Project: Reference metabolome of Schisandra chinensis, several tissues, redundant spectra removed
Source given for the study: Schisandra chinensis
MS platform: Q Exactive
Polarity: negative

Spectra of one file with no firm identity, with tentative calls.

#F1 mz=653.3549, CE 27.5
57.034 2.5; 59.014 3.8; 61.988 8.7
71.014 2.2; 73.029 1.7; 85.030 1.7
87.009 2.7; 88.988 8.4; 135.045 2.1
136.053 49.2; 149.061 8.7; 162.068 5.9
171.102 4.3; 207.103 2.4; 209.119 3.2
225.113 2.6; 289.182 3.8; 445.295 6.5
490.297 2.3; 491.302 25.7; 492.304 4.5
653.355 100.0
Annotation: Precursor loses C6H10O5 to 491.302. By mass alone: 87.009 C3H3O3-, 59.014 C2H3O2-, 57.034 C3H5O-. No confident formula. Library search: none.

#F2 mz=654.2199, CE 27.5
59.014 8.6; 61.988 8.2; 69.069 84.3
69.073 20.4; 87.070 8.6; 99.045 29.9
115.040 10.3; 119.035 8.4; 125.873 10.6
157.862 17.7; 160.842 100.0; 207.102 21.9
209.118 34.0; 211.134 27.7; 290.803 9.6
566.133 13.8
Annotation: By mass alone: 119.035 C4H7O4-, 115.040 C5H7O3-, 99.045 C5H7O2-, 59.014 C2H3O2-. No confident formula. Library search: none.

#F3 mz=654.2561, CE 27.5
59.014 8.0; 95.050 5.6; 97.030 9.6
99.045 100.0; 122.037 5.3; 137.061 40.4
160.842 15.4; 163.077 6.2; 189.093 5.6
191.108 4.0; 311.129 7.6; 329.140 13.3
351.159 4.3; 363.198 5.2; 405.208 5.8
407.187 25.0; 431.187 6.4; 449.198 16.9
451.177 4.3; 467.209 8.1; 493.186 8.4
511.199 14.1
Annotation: Candidate ion formulas, none certain: C34H40NO12-, score 0.68. Top candidate: [M-H]- of C34H41NO12. Assuming C34H40NO12-: fragments: 511.199 C28H31O9-, 493.186 C28H29O8-, 467.209 C27H31O7-, 451.177 C26H27O7-, 449.198 C27H29O6-, 431.187 C27H27O5-, 407.187 C25H27O5-, 405.208 C26H29O4-, 363.198 C24H27O3-, 329.140 C19H21O5-, 311.129 C19H19O4-, 191.108 C12H15O2-, 189.093 C12H13O2-, 163.077 C10H11O2-, 137.061 C8H9O2-, 99.045 C5H7O2-, 97.030 C5H5O2-, 95.050 C6H7O-, 59.014 C2H3O2-. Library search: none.
